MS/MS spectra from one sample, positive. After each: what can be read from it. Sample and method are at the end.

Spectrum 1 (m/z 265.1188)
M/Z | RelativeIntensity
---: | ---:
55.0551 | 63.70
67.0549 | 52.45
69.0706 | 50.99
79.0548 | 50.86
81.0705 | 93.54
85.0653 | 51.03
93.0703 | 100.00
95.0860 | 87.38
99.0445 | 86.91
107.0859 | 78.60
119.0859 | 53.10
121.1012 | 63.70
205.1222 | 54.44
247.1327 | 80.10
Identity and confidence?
Composition C13H17N2O4+; not identified further. This scan alone may not settle the call. Eluted at 429 s.
Annotated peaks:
55.0551 C4H7+
67.0549 C5H7+ (loss of C8H10N2O4)
69.0706 C5H9+ (loss of C8H8N2O4)
79.0548 C6H7+ (loss of C7H10N2O4)
81.0705 C6H9+ (loss of C7H8N2O4)
85.0653 C5H9O+ (loss of C8H8N2O3)
93.0703 C7H9+ (loss of C6H8N2O4)
95.0860 C7H11+ (loss of C6H6N2O4)
99.0445 C5H7O2+ (loss of C8H10N2O2)
107.0859 C8H11+ (loss of C5H6N2O4)
119.0859 C9H11+ (loss of C4H6N2O4)
121.1012 C9H13+ (loss of C4H4N2O4)

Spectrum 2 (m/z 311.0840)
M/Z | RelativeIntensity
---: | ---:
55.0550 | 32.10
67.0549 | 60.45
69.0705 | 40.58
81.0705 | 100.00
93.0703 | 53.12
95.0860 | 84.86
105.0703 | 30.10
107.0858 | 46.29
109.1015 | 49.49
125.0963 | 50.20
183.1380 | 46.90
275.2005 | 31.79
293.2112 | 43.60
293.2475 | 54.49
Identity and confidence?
By mass alone: 109.1015 C8H13+, 107.0858 C8H11+, 105.0703 C8H9+, 95.0860 C7H11+, 93.0703 C7H9+, 81.0705 C6H9+, 69.0705 C5H9+, 67.0549 C5H7+, 55.0550 C4H7+. Ranked ion formulas (unconfirmed): C19H16ClO2+ 0.40; C18H16O3P+ 0.36. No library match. Eluted at 437 s.

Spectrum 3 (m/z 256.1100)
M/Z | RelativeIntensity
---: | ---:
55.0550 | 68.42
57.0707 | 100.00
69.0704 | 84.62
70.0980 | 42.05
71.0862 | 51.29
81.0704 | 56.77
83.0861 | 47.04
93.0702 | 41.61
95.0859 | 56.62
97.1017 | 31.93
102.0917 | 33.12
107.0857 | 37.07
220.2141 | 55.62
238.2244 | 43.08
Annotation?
Likely formula C13H18ClNO2 ([M+H]+, ion C13H19ClNO2+). This scan alone may not settle the call. Eluted at 471 s.
Annotated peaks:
55.0550 C4H7+
57.0707 C4H9+ (loss of C9H10ClNO2)
69.0704 C5H9+ (loss of C8H10ClNO2)
71.0862 C5H11+ (loss of C8H8ClNO2)
81.0704 C6H9+ (loss of C7H10ClNO2)
83.0861 C6H11+ (loss of C7H8ClNO2)
93.0702 C7H9+ (loss of C6H10ClNO2)
95.0859 C7H11+ (loss of C6H8ClNO2)
97.1017 C7H13+ (loss of C6H6ClNO2)
102.0917 C5H12NO+ (loss of C8H7ClO)
107.0857 C8H11+ (loss of C5H8ClNO2)

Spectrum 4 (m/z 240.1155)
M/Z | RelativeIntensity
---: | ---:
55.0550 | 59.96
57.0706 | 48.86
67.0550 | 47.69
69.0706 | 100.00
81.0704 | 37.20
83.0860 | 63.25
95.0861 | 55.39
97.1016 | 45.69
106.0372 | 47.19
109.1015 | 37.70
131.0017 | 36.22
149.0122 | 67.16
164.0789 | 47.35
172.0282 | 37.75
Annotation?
Tentative composition C13H19ClNO+. This scan alone may not settle the call. Eluted at 514 s.
Annotated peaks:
55.0550 C4H7+ (loss of C9H12ClNO)
57.0706 C4H9+ (loss of C9H10ClNO)
67.0550 C5H7+ (loss of C8H12ClNO)
69.0706 C5H9+ (loss of C8H10ClNO)
81.0704 C6H9+ (loss of C7H10ClNO)
83.0860 C6H11+ (loss of C7H8ClNO)
95.0861 C7H11+ (loss of C6H8ClNO)
97.1016 C7H13+ (loss of C6H6ClNO)
109.1015 C8H13+ (loss of C5H6ClNO)

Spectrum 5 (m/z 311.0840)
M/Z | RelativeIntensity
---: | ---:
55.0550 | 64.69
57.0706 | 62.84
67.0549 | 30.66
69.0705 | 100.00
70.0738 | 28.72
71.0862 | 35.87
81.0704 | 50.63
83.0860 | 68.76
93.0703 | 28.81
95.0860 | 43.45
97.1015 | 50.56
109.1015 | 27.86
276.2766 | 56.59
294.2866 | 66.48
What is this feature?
By mass alone: 109.1015 C8H13+, 97.1015 C7H13+, 95.0860 C7H11+, 93.0703 C7H9+, 83.0860 C6H11+, 81.0704 C6H9+, 71.0862 C5H11+, 69.0705 C5H9+, 67.0549 C5H7+, 57.0706 C4H9+, 55.0550 C4H7+. No confident formula. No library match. Eluted at 516 s.

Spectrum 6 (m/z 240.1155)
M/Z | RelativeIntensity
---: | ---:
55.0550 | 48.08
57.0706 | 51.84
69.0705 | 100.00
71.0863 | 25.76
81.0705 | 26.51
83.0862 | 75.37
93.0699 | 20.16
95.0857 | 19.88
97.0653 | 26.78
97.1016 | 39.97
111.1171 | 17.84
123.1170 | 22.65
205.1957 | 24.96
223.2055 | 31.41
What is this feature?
Tentative composition C13H19ClNO+. Eluted at 552 s.
Annotated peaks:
55.0550 C4H7+ (loss of C9H12ClNO)
57.0706 C4H9+ (loss of C9H10ClNO)
69.0705 C5H9+ (loss of C8H10ClNO)
71.0863 C5H11+ (loss of C8H8ClNO)
81.0705 C6H9+ (loss of C7H10ClNO)
83.0862 C6H11+ (loss of C7H8ClNO)
93.0699 C7H9+ (loss of C6H10ClNO)
95.0857 C7H11+ (loss of C6H8ClNO)
97.0653 C6H9O+ (loss of C7H10ClN)
97.1016 C7H13+ (loss of C6H6ClNO)
111.1171 C8H15+ (loss of C5H4ClNO)
123.1170 C9H15+ (loss of C4H4ClNO)

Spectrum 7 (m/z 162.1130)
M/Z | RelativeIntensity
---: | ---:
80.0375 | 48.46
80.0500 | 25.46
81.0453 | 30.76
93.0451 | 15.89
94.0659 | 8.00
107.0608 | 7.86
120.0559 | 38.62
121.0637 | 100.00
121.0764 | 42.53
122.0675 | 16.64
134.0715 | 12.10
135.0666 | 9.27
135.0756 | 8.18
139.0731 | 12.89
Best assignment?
Composition C7H16NO3+; not identified further. This scan alone may not settle the call. Much of the strong signal is not assigned to this ion. Eluted at 585 s.

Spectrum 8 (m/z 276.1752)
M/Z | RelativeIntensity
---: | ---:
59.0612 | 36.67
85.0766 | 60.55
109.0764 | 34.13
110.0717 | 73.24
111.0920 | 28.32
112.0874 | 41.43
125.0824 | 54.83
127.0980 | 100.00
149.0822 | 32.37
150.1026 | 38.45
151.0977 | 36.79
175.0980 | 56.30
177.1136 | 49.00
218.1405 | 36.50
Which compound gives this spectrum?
By mass alone: 111.0920 C6H11N2+, 85.0766 C4H9N2+, 59.0612 C2H7N2+. No confident formula. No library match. Eluted at 609 s.

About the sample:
Source given for the study: chemicals
MS platform: Q Exactive Plus
Sample: dose: 100 uM; setting: Bench surface; time: 45 min; material: carnitine
Data set: Swabbing Project Massive Documents data
Keywords: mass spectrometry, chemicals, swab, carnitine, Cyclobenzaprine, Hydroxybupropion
